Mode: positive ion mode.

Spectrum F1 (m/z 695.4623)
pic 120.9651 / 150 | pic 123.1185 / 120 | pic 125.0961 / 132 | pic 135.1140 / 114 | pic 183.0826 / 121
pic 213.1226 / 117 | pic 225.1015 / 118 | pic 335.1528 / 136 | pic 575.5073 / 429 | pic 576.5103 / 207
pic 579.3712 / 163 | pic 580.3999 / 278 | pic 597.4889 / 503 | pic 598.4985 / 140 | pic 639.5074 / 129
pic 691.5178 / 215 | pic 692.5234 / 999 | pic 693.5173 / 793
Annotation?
Tentative composition C37H69NaO8P+. Much of the strong signal is not assigned to this ion. RT = 10.1 min

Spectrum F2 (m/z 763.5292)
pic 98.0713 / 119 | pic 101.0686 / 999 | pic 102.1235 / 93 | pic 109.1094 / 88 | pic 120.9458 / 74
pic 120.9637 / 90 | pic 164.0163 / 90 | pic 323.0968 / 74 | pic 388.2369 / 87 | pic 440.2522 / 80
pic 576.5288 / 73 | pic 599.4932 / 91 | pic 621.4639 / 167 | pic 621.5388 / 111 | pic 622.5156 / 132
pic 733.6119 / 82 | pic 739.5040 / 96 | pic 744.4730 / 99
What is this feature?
Tentative composition C44H76O8P+. Another ion of the same compound would help confirm this. Much of the strong signal is not assigned to this ion. RT = 10.3 min

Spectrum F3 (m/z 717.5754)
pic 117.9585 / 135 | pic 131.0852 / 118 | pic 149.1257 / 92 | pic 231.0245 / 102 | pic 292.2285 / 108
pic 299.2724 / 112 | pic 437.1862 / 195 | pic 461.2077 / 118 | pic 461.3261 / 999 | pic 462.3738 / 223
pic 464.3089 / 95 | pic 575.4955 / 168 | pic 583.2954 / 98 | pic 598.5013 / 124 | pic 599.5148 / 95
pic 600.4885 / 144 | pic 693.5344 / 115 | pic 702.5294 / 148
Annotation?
Tentative composition C41H82O7P+. A better scan would help confirm this. RT = 10.5 min

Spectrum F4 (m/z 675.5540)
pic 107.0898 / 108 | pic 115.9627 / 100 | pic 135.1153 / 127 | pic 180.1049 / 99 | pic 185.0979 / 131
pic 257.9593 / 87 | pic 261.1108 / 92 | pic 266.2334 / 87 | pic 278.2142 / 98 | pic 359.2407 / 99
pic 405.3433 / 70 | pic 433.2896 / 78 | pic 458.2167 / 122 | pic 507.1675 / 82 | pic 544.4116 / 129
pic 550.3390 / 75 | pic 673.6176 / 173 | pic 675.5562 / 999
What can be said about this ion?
Tentative composition C42H75O6+. RT = 10.8 min

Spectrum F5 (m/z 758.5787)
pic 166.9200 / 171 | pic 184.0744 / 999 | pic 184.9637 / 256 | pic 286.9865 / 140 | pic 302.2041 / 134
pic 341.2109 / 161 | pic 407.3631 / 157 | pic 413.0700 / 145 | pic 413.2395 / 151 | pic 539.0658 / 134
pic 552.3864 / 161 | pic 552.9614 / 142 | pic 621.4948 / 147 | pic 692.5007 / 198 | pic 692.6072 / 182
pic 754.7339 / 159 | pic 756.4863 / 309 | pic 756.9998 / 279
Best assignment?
Tentatively the lipid SM 36:4;O3 (C41H77N2O7P, [M+NH4]+). Estimated probability 0.58. RT = 12.0 min

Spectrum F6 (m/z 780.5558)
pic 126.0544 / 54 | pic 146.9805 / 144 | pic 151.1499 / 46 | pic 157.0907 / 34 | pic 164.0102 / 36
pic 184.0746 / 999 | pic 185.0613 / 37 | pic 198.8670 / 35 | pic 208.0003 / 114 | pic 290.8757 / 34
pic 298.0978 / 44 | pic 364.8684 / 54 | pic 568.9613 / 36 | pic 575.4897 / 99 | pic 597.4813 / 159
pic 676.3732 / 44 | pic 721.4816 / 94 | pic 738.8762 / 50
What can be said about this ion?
Likely the lipid PC 36:5 (C44H78NO8P, [M+H]+). Estimated probability 0.81. RT = 12.3 min.
Peaks: 721.4816 C41H70O8P+ (loss of C3H9N); 208.0003 C5H7NO6P+; 184.0746 C12H10NO+; 126.0544 C6H8NO2+

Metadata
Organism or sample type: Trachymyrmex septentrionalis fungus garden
Instrument: maXis
This injection: extract: DCM:MeOH 2:1; method: C18 UHPLC, maXis Q-TOF ESI; material: fungus garden
Dataset: 20180213 NSF FGA metadata MassIVE
